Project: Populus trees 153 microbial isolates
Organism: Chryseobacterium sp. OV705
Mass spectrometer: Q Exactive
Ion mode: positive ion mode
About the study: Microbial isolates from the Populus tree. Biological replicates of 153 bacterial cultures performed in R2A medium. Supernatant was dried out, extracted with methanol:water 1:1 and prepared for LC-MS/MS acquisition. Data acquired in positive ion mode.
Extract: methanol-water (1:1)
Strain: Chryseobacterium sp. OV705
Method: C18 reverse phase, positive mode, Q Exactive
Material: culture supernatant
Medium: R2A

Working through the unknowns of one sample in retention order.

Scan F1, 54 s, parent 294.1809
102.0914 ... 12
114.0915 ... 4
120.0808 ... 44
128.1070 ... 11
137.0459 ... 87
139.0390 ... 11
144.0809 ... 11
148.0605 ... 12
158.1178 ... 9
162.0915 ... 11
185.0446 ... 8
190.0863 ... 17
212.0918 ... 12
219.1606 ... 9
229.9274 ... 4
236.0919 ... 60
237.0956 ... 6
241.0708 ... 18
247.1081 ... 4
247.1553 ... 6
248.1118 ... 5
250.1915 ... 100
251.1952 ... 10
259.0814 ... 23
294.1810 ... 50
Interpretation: Neutral losses: CO2 to 250.1915. By mass alone: 158.1178 C8H16NO2+, 144.0809 C10H10N+, 139.0390 C7H7O3+, 128.1070 C7H14NO+, 120.0808 C8H10N+, 102.0914 C5H12NO+.

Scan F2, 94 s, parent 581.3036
102.0914 ... 8 [C5H12NO+]
197.1285 ... 27 [C10H17N2O2+]
201.1233 ... 46 [C9H17N2O3+]
227.1391 ... 60 [C11H19N2O3+]
245.1495 ... 7 [C11H21N2O4+]
279.1342 ... 9 [C14H19N2O4+]
283.1284 ... 15 [C13H19N2O5+]
301.1396 ... 75 [C13H21N2O6+]
302.1425 ... 7
309.1446 ... 7 [C15H21N2O5+]
319.2340 ... 15 [C14H31N4O4+]
397.2451 ... 56
398.2467 ... 7
409.2453 ... 12 [C22H35NO6+•]
419.2510 ... 7 [C18H35N4O7+]
427.2553 ... 100
428.2595 ... 19
445.2658 ... 8
463.2764 ... 41 [C20H39N4O8+]
464.2797 ... 8
481.2862 ... 28 [C20H41N4O9+]
482.2903 ... 8
497.2607 ... 26
498.2630 ... 7
509.2605 ... 14
527.2715 ... 41 [C24H39N4O9+]
563.2934 ... 24 [C24H43N4O11+]
581.3047 ... 21 [precursor]
Interpretation: Ion C24H45N4O12+, likely [M+H]+ of C24H44N4O12; structure open.
Possible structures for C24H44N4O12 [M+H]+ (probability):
  O=C(O)CCC(=O)N(O)CCCCCNC(=O)CCC(=O)N(O)CCCCCNCC1(O)OC(CO)C(O)C1O (in silico), p=0.16
  something else, p=0.84

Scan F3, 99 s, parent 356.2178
107.0492 ... 4 [C7H7O+]
116.0707 ... 11 [C5H10NO2+]
126.0914 ... 8 [C7H12NO+]
126.1279 ... 6 [C8H16N+]
128.1070 ... 42 [C7H14NO+]
145.1335 ... 5 [C7H17N2O+]
150.0916 ... 5 [C9H12NO+]
168.1020 ... 100 [C9H14NO2+]
169.1053 ... 7
169.1338 ... 6 [C9H17N2O+]
197.1649 ... 46 [C11H21N2O+]
199.1077 ... 9 [C9H15N2O3+]
199.1805 ... 34 [C11H23N2O+]
211.1078 ... 10 [C10H15N2O3+]
212.0918 ... 12 [C10H14NO4+]
239.1755 ... 8 [C13H23N2O2+]
284.0749 ... 6
294.2174 ... 12 [C16H28N3O2+]
312.2282 ... 46 [C16H30N3O3+]
313.2320 ... 6
356.2183 ... 21 [precursor]
Interpretation: Ion C17H30N3O5+, likely [M+H]+ of C17H29N3O5; structure open.
